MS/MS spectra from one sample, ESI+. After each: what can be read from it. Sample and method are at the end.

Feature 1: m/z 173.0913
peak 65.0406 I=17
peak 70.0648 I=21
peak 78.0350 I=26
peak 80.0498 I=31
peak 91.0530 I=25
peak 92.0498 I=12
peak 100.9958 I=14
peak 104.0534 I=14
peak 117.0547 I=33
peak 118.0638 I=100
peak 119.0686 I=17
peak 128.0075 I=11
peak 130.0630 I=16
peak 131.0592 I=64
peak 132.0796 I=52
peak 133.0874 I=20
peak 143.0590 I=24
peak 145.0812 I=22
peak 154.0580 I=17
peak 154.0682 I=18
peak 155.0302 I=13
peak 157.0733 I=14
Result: Best ion formula, uncertain: C7H13N2O3+. Elutes at 1.9 min.

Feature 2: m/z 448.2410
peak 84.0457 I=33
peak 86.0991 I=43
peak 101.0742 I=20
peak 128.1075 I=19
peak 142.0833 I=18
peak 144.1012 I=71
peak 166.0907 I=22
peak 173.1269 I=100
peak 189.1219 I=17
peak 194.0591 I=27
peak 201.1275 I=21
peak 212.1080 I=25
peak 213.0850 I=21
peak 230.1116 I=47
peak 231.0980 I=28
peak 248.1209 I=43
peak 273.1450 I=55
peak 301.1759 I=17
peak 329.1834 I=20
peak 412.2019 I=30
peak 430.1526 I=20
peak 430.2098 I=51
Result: Best ion formula, uncertain: C18H34N5O8+. Another ion of the same compound would help confirm this. Estimated probability 0.51. Elutes at 1.9 min.
Fragment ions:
  128.1075 C7H14NO+
  144.1012 C7H14NO2+
  201.1275 C14H17O+
  212.1080 C14H14NO+
  231.0980 C9H15N2O5+
  273.1450 C12H21N2O5+
  301.1759 C14H25N2O5+
  329.1834 C14H25N4O5+

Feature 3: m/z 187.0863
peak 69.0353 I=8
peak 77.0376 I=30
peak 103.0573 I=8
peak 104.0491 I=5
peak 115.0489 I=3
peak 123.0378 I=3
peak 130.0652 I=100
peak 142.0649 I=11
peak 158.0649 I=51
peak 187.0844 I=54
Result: Neutral losses: CH3NO to 142.0649. By mass alone: 142.0649 C10H8N+, 130.0652 C9H8N+. Often a marker: 130.0652 (indole methylene); isomers are possible. No confident formula. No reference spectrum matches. Elutes at 2.0 min.

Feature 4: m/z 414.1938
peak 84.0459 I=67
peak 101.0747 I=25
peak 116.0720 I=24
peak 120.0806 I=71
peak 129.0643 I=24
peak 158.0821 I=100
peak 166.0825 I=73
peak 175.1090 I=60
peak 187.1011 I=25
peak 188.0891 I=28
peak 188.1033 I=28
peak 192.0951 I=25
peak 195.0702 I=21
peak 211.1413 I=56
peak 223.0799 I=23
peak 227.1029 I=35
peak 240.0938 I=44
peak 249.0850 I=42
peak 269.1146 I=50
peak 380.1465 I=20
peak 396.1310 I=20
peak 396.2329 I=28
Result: By mass alone: 158.0821 C7H12NO3+, 120.0806 C8H10N+, 116.0720 C5H10NO2+. Often a marker: 120.0806 (phenylalanine immonium); isomers are possible. No confident formula. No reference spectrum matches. Elutes at 2.0 min.

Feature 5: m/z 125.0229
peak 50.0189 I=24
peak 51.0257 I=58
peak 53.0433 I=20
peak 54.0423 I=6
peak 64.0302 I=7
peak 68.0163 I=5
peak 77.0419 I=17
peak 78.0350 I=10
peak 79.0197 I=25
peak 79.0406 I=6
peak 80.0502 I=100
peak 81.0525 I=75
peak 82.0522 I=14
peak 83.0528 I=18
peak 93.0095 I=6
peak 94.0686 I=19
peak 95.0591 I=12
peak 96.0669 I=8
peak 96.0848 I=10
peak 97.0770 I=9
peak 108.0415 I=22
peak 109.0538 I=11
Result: Best ion formula, uncertain: C6H5O3+. Much of the strong signal is not assigned to this ion. Elutes at 2.0 min.

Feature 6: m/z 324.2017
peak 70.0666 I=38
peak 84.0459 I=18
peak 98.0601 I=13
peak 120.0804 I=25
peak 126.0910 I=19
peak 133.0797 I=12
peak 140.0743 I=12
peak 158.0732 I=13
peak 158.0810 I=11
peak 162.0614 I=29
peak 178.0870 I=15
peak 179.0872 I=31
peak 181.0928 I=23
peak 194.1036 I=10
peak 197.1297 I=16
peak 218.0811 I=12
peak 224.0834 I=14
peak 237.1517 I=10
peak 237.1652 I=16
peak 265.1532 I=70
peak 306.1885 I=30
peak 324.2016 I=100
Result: By mass alone: 120.0804 C8H10N+. Often a marker: 120.0804 (phenylalanine immonium); isomers are possible. No confident formula. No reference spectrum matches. Elutes at 2.0 min.

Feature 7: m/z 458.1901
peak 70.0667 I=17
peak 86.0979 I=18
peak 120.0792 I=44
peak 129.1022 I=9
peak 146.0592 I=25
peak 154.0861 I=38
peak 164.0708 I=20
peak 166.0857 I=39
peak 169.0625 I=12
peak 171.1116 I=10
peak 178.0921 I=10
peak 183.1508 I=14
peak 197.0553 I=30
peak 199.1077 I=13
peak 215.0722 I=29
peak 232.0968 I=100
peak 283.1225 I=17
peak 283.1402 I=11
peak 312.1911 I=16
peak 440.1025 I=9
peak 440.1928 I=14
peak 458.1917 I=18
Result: Tentative formulas, best first: C23H28N3O7+, score 0.19. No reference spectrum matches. Elutes at 2.0 min.

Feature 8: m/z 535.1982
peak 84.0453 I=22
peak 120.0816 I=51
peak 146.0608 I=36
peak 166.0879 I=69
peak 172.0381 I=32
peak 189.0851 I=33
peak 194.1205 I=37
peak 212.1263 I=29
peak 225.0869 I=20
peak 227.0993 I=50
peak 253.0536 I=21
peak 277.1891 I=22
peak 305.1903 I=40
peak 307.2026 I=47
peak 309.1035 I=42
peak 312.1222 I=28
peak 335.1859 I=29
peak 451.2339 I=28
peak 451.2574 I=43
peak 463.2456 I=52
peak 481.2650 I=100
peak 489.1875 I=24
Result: By mass alone: 120.0816 C8H10N+, 84.0453 C4H6NO+. Often a marker: 120.0816 (phenylalanine immonium), 84.0453 (glutamate or glutamine fragment); isomers are possible. No confident formula. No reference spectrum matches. Elutes at 2.0 min.

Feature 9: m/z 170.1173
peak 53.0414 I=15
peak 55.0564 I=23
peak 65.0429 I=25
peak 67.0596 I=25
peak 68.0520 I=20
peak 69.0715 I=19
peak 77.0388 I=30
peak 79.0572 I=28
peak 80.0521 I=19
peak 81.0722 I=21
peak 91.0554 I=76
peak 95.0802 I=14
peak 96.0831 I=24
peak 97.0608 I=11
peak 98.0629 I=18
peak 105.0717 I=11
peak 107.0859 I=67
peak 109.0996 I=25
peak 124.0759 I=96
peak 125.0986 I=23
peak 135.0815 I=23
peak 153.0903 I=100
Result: Best ion formula, uncertain: C9H16NO2+. This spectrum alone may not be enough to confirm it. Estimated probability 0.82. Elutes at 2.0 min.
Fragment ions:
  77.0388 C6H5+ (C3H11NO2 lost)
  91.0554 C7H7+ (C2H9NO2 lost)
  107.0859 C8H11+ (CH5NO2 lost)
  124.0759 C7H10NO+ (C2H6O lost)
  135.0815 C9H11O+ (H2O + NH3 lost)
  153.0903 C9H13O2+ (NH3 lost)

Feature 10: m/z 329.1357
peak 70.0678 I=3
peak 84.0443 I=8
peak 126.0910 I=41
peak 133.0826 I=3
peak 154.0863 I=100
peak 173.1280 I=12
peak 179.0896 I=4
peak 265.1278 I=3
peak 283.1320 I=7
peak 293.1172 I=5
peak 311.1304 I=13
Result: By mass alone: 84.0443 C4H6NO+. No confident formula. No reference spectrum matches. Elutes at 2.1 min.

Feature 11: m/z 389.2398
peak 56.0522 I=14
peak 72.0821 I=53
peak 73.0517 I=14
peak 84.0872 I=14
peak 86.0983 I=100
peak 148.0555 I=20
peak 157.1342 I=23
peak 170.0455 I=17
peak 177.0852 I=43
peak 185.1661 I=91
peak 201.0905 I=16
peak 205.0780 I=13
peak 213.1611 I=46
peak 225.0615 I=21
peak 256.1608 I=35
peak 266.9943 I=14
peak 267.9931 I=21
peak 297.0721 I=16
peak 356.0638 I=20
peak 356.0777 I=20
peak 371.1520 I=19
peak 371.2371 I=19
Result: Best ion formula, uncertain: C17H33N4O6+. This spectrum alone may not be enough to confirm it. Elutes at 2.1 min.

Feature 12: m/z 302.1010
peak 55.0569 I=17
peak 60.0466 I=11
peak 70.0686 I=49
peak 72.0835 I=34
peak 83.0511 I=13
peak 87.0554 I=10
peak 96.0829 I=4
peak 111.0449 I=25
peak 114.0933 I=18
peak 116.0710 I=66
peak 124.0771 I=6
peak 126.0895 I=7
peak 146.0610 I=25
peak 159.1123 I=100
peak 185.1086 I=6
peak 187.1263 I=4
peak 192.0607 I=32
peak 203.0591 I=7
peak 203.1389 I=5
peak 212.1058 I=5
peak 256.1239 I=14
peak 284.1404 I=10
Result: By mass alone: 116.0710 C5H10NO2+, 111.0449 C6H7O2+, 87.0554 C3H7N2O+. No confident formula. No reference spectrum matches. Elutes at 2.1 min.

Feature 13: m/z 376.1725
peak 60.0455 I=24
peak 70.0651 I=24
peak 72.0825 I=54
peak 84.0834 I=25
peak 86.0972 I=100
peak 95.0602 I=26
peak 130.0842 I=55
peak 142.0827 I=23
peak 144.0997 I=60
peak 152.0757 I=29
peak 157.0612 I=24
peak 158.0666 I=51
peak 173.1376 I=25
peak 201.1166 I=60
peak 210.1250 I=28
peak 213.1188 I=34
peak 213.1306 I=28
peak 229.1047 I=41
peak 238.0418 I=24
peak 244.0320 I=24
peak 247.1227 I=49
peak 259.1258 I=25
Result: By mass alone: 95.0602 C5H7N2+, 86.0972 C5H12N+, 70.0651 C4H8N+, 60.0455 C2H6NO+. Often a marker: 86.0972 (leucine or isoleucine immonium), 70.0651 (proline immonium); isomers are possible. No confident formula. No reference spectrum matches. Elutes at 2.1 min.

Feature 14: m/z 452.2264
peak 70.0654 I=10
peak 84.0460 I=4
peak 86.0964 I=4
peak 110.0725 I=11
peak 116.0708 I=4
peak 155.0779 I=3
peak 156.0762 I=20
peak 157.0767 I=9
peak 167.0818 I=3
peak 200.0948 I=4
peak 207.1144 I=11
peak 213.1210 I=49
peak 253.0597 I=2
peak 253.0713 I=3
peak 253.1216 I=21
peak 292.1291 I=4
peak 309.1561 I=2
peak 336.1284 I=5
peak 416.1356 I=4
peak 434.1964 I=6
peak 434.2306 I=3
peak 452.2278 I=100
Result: By mass alone: 116.0708 C5H10NO2+, 86.0964 C5H12N+, 70.0654 C4H8N+. Often a marker: 70.0654 (proline immonium); isomers are possible. No confident formula. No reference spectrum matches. Elutes at 2.1 min.

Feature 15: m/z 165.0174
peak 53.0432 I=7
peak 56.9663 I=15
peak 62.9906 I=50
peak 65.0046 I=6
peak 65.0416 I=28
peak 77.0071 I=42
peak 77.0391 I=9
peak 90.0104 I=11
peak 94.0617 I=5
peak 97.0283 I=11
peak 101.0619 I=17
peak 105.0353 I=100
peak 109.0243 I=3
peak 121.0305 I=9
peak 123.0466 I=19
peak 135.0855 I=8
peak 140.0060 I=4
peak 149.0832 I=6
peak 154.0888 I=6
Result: Best ion formula, uncertain: C8H5O4+. Much of the strong signal is not assigned to this ion. Elutes at 2.2 min.

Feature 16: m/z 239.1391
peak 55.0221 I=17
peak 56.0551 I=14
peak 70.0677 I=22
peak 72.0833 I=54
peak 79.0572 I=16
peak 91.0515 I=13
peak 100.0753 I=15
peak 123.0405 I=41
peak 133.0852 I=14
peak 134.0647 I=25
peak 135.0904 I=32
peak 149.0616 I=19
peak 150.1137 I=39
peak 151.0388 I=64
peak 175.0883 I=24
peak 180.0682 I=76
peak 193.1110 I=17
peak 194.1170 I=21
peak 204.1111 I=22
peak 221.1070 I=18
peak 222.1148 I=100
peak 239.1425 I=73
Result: No confident formula. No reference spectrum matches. Elutes at 2.2 min.

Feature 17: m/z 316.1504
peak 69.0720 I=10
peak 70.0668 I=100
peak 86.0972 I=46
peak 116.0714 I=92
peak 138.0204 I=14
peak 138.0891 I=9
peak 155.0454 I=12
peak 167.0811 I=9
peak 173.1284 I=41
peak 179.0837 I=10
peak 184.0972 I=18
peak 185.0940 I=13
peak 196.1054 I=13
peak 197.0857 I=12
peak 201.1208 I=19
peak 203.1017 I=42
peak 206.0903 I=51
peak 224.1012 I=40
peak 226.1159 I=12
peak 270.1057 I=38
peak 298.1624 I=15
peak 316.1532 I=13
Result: Likely formula C13H21N3O6 ([M+H]+, ion C13H22N3O6+). Estimated probability 0.83. Elutes at 2.3 min.
Fragment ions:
  86.0972 C5H12N+
  116.0714 C5H10NO2+
  155.0454 C6H7N2O3+
  167.0811 C8H11N2O2+
  173.1284 C8H17N2O2+
  184.0972 C9H14NO3+
  185.0940 C11H11N3+•
  203.1017 C8H15N2O4+
  316.1532 C13H22N3O6+ (precursor)

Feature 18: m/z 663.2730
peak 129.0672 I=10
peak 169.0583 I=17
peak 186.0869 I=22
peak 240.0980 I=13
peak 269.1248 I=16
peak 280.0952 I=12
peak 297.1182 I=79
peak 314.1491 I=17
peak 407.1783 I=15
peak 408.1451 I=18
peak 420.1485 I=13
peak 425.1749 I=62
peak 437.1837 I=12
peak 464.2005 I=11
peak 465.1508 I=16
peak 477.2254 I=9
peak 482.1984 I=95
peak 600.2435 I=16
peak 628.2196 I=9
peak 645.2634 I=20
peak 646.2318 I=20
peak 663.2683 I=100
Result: Neutral losses: H2O to 645.2634. No confident formula. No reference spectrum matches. Elutes at 2.3 min.

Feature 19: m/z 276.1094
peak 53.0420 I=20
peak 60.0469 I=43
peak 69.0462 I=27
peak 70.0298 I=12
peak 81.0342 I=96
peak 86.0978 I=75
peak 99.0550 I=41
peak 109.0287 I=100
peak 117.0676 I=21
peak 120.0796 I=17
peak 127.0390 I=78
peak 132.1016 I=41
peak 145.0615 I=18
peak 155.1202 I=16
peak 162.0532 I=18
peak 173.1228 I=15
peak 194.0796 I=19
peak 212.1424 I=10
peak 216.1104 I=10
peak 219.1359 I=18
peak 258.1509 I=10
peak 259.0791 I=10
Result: By mass alone: 99.0550 C4H7N2O+, 81.0342 C5H5O+, 70.0298 C3H4NO+. Tentative formulas, best first: C12H14N5O3+, score 0.13. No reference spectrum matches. Elutes at 2.3 min.

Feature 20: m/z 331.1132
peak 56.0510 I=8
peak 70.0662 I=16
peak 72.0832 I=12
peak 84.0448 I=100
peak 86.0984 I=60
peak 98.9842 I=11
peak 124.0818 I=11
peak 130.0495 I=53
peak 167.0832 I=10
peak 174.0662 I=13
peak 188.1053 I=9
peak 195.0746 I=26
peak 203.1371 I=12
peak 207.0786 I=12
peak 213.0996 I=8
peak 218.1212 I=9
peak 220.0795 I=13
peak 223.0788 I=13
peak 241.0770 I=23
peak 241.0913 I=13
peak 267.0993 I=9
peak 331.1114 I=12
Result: By mass alone: 130.0495 C5H8NO3+, 84.0448 C4H6NO+, 70.0662 C4H8N+. Often a marker: 84.0448 (glutamate or glutamine fragment), 70.0662 (proline immonium); isomers are possible. No confident formula. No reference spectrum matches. Elutes at 2.3 min.

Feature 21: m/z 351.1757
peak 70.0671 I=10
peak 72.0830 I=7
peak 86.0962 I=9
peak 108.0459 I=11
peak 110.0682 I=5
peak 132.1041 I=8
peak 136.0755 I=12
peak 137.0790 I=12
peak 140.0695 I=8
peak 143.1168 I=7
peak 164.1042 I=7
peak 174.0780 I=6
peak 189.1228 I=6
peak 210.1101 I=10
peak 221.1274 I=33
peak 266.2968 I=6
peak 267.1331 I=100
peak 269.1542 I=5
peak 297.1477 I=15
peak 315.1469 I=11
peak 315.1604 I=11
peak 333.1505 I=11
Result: Best ion formula, uncertain: C14H27N2O8+. This spectrum alone may not be enough to confirm it. Estimated probability 0.54. Elutes at 2.4 min.
Fragment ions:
  86.0962 C5H12N+
  136.0755 C8H10NO+
  189.1228 C8H17N2O3+
  221.1274 C12H17N2O2+
  267.1331 C13H19N2O4+ (CH8O4 lost)

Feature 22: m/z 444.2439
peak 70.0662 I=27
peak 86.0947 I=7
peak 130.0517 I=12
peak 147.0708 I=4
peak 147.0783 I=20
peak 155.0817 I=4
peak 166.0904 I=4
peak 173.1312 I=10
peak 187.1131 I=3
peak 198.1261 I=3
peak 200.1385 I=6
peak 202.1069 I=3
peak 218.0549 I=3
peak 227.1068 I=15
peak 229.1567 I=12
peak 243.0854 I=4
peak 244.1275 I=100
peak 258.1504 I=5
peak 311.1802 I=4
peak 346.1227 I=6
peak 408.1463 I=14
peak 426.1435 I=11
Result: Likely formula C19H33N5O7 ([M+H]+, ion C19H34N5O7+). Elutes at 2.4 min.

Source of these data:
Source given for the study: vinegar
Acquired on: Agilent 5977B,  TripleTOF5600
Run details: material: commercial vinegar
Project: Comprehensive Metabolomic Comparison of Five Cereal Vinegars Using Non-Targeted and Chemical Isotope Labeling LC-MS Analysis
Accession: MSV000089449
